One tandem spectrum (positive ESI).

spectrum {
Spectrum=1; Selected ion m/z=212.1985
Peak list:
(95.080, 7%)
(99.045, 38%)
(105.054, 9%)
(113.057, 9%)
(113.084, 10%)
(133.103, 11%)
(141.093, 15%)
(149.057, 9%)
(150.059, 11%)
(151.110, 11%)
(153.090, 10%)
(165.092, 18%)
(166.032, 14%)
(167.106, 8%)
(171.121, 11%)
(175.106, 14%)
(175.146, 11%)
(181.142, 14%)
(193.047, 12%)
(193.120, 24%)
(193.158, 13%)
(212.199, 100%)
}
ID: Tentative composition C13H26NO+. A better scan would help confirm this. Some main peaks are unassigned, so the spectrum may be mixed. It comes off at 4.0 min.

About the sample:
Sample origin: Homo sapiens
Instrument: maXis
Sample: material: skin swab, upper back; method: reverse phase C18, positive ESI, Maxis Impact II; clinical group: healthy; time: Week 3
Data set: Lululemon clothes study
Keywords: clothes, beauty
